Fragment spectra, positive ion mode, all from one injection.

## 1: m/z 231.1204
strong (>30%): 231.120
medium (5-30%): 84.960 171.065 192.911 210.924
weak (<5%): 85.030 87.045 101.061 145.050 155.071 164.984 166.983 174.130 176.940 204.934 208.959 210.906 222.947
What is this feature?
Tentative composition C9H20NaO5+. This scan alone may not settle the call. Eluted at 76 s.

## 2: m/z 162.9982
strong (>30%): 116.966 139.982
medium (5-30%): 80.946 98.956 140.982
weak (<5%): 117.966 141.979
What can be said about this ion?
Reads as inorganic or metal-containing ion. (p = 0.80). Eluted at 78 s.

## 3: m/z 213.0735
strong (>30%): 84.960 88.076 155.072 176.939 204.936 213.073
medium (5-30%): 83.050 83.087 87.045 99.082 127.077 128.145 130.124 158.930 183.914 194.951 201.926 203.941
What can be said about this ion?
Tentative composition C8H14NaO5+. This scan alone may not settle the call. Much of the strong signal is not assigned to this ion. Eluted at 78 s.

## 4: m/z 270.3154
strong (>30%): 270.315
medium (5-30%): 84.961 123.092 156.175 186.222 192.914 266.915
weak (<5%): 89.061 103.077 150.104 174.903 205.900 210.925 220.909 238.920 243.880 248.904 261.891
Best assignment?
Tentative composition C18H40N+. This scan alone may not settle the call. Eluted at 78 s.

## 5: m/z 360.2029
strong (>30%): 102.092 [C5H12NO+] 360.202 [C17H30NO7+ precursor]
medium (5-30%): 123.118 [C9H15+] 140.070 [C7H10NO2+]
weak (<5%): 81.071 [C6H9+]
Identity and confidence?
C17H30NO7+; most likely C17H29NO7 as [M+H]+. No structure assigned. (p = 0.89). Eluted at 79 s.
Possible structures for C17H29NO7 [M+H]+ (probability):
  0.13 CC1(C)CC(OC(=O)CC(CC(=O)O)C(=O)O)CC(C)(C)N1CCO (in silico)
  0.87 something else

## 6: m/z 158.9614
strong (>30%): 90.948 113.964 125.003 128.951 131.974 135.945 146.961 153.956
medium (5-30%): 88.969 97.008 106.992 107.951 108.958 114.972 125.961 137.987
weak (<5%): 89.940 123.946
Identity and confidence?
Reads as inorganic or metal-containing ion. (p = 0.80). Eluted at 80 s.

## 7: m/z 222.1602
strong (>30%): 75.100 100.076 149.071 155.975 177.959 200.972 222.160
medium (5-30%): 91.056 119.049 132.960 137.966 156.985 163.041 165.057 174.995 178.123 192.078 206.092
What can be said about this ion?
C12H20N3O+; most likely C12H19N3O as [M+H]+. No structure assigned. Eluted at 80 s.

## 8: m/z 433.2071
strong (>30%): 155.070 433.207 [C20H33O10+ precursor]
medium (5-30%): 83.050 [C5H7O+] 111.044 [C6H7O2+] 129.055 [C6H9O3+] 156.074 173.081 [C8H13O4+] 217.107 [C10H17O5+] 389.179 [C18H29O9+ (loss of C2H4O)]
weak (<5%): 127.075 [C7H11O2+]
Which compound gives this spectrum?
Tentatively 1,4,7,14,17,20-hexaoxacyclohexacosane-8,13,21,26-tetrone, O=C1CCCCC(=O)OCCOCCOC(=O)CCCCC(=O)OCCOCCO1 (C20H32O10, [M+H]+). (p = 0.67). Eluted at 80 s.
Possible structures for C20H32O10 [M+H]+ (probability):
  0.67 1,4,7,14,17,20-hexaoxacyclohexacosane-8,13,21,26-tetrone, O=C1CCCCC(=O)OCCOCCOC(=O)CCCCC(=O)OCCOCCO1
  0.33 something else

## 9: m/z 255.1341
strong (>30%): 149.071 [C8H9N2O+ (loss of C4H10O3)] 193.097 [C10H13N2O2+ (loss of C2H6O2)]
medium (5-30%): 84.961 89.061 [C4H9O2+ (loss of C8H10N2O2)] 107.071 [C4H11O3+ (loss of C8H8N2O)] 140.068 150.076 213.923 250.942
What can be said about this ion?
[M+H]+ of C12H18N2O4; a weak lead is Cc1ccc(NC(=O)OCCOCCO)cc1N or something close to it. (p = 0.51). Eluted at 82 s.
Possible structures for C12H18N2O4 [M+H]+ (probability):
  0.39 Cc1ccc(NC(=O)OCCOCCO)cc1N
  0.21 Cc1ccc(N)cc1NC(=O)OCCOCCO
  0.15 Cc1c(N)cccc1NC(=O)OCCOCCO
  0.25 something else

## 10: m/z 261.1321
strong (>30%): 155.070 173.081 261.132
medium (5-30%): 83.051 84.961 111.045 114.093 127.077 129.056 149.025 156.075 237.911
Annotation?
Likely magnesium adduct ion: MgC12H19N3O2+. (p = 0.65). Eluted at 83 s.

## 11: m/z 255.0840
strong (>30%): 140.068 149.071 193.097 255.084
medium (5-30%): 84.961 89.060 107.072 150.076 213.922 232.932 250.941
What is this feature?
Tentative composition C10H16NaO6+. Another ion of the same compound would help confirm this. Much of the strong signal is not assigned to this ion. Eluted at 84 s.

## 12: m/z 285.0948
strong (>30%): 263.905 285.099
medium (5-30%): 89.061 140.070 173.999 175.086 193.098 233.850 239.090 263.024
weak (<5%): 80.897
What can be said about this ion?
Losses from the precursor: CH2O2 to 239.090. Fragments with one fitting formula: 89.061 C4H9O2+. Often a marker: 89.061 (polyethylene glycol unit); isomers are possible. No formula scored well. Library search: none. Eluted at 84 s.

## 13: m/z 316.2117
strong (>30%): 102.092 [C5H12NO+] 216.123 [C10H18NO4+ (loss of C6H12O)] 316.211 [C16H30NO5+ precursor]
medium (5-30%): 115.039 [C5H7O3+] 123.117 [C9H15+ (loss of C7H15NO5)] 159.065 [C7H11O4+ (loss of C9H19NO)] 176.091 [C7H14NO4+ (loss of C9H16O)] 217.126
weak (<5%): 81.071 [C6H9+] 84.081 [C5H10N+] 85.066 [C5H9O+] 99.046 [C5H7O2+] 103.096 128.108 [C7H14NO+ (loss of C9H16O4)] 184.173
Annotation?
Tentatively COC(=O)CCC(=O)OCCN1C(C)(C)CC(O)CC1(C)C (C16H29NO5, [M+H]+). (p = 0.63). Eluted at 88 s.
Possible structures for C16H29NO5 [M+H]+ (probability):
  0.63 COC(=O)CCC(=O)OCCN1C(C)(C)CC(O)CC1(C)C
  0.06 C=C(CC(=O)OC)OOCCN1C(C)(C)CC(O)CC1(C)C
  0.03 COC(=O)CCC(=O)OCCN1C(C)(C)CCC(O)C1(C)C
  0.28 something else

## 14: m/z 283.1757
strong (>30%): 89.060 [C4H9O2+ (piece *CCOCCO)] 133.088
medium (5-30%): 81.071 [C6H9+] 175.088 177.114 [C8H17O4+ (piece *CCOCCOCCOCCO)] 193.099 239.091 239.150 [C10H23O6+ (loss of C2H4O)]
weak (<5%): 90.035 115.001
Identity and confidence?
[M+H]+ of C12H26O7, probably Hexaethylene glycol, OCCOCCOCCOCCOCCOCCO. (p = 0.81). Eluted at 90 s.
Possible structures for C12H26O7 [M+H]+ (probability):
  0.81 Hexaethylene glycol, OCCOCCOCCOCCOCCOCCO
  0.19 something else

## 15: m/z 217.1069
strong (>30%): 111.044 [C6H7O2+ (loss of C4H10O3)] 155.070 173.081 [C8H13O4+ (loss of C2H4O)] 194.944 217.106 [C10H17O5+ precursor]
medium (5-30%): 83.050 [C5H7O+ (loss of C5H10O4)] 89.060 [C4H9O2+ (loss of C6H8O3)] 101.060 [C5H9O2+ (loss of C5H8O3)] 127.077 [C7H11O2+ (loss of C3H6O3)] 129.055 [C6H9O3+ (loss of C4H8O2)] 156.076 174.084 195.946 199.097 [C10H15O4+ (loss of H2O)]
weak (<5%): 112.049 193.950 212.958
What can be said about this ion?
Tentative composition C10H17O5+. (p = 0.86). Eluted at 91 s.

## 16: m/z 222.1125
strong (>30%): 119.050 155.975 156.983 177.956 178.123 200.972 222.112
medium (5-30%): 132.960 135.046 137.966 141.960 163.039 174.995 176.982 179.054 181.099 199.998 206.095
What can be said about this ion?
The ion is C12H16NO3+. This scan alone may not settle the call. Much of the strong signal is not assigned to this ion. Eluted at 92 s.

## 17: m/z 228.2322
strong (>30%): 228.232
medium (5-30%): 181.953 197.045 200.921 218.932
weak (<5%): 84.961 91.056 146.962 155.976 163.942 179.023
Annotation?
Tentative composition C14H30NO+. This scan alone may not settle the call. Eluted at 92 s.

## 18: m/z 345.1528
strong (>30%): 345.152 [C14H26NaO8+ precursor]
medium (5-30%): 155.072 173.083 [C8H13O4+ (loss of C6H13NaO4)] 322.867
weak (<5%): 79.103 92.001 140.069
Identity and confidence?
Tentative composition C14H26NaO8+. Another ion of the same compound would help confirm this. (p = 0.87). Eluted at 92 s.

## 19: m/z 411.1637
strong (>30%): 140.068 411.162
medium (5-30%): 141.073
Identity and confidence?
The ion is C18H28NaO9+. Another ion of the same compound would help confirm this. Eluted at 93 s.

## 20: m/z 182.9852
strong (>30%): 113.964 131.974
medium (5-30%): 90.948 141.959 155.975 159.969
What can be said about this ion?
Reads as inorganic or metal-containing ion. (p = 0.80). Eluted at 94 s.

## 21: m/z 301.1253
strong (>30%): 89.060 301.126 [C13H18N4NaO3+ precursor]
medium (5-30%): 133.087 151.087 [C8H11N2O+ (loss of C5H7N2NaO2)] 283.179 284.182
weak (<5%): 84.961 86.087 87.046 [C4H7O2+] 90.064 123.093 [C7H11N2+ (loss of C6H7N2NaO3)] 126.038 156.140 177.113
What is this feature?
C13H18N4NaO3+; most likely C13H18N4O3 as [M+Na]+. No structure assigned. Another ion of the same compound would help confirm this. (p = 0.73). Eluted at 95 s.

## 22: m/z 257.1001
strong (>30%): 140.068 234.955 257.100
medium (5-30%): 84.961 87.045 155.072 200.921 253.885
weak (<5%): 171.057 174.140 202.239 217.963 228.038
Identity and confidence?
Tentative composition C10H18NaO6+. Another ion of the same compound would help confirm this. Eluted at 96 s.

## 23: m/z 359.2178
strong (>30%): 123.092 [C7H11N2+]
medium (5-30%): 124.096 149.071 [C8H9N2O+] 166.099 167.120 [C9H15N2O+ (loss of C9H12N4O)] 271.158 [C15H19N4O+ (loss of C3H8N2O)] 314.160 [C16H20N5O2+ (loss of C2H7N)] 359.215
Which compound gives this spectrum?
Tentative composition C18H27N6O2+. (p = 0.65). Eluted at 99 s.

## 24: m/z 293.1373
strong (>30%): 293.137 [C15H18N4NaO+ precursor]
medium (5-30%): 125.109 [C7H13N2+ (loss of C8H5N2NaO)]
weak (<5%): 88.077 [C4H10NO+] 141.103 [C7H13N2O+ (loss of C8H5N2Na)] 143.095 151.088 [C8H11N2O+ (loss of C7H7N2Na)] 163.159
Identity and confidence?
C15H18N4NaO+; most likely C15H18N4O as [M+Na]+. No structure assigned. Another ion of the same compound would help confirm this. (p = 0.74). Eluted at 99 s.

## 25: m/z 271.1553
strong (>30%): 123.092 [C7H11N2+ (loss of C8H8N2O)]
medium (5-30%): 108.068 124.095 125.107 [C7H13N2+ (loss of C8H6N2O)] 271.155 [C15H19N4O+ precursor]
weak (<5%): 106.065 [C7H8N+ (loss of C8H11N3O)] 149.071 [C8H9N2O+ (loss of C7H10N2)]
What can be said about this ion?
Tentative composition C15H19N4O+. (p = 0.54). Eluted at 100 s.
Possible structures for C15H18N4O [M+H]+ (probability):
  0.23 1,3-bis(5-amino-2-methylphenyl)urea, Cc1ccc(N)cc1NC(=O)Nc1cc(N)ccc1C
  0.07 1,3-bis(3-amino-4-methylphenyl)urea, Cc1ccc(NC(=O)Nc2ccc(C)c(N)c2)cc1N
  0.70 something else

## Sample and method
Species: Homo sapiens
Acquired on: Q Exactive
Preparation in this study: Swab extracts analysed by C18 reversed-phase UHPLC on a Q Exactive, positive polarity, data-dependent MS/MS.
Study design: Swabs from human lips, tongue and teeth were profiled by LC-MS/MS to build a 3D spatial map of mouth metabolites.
Material: mouth swab
Method: C18 RP-UHPLC, Q Exactive, positive mode
Study: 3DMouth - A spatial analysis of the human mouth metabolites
Keywords: Human, Swab, Mouth, Teeth
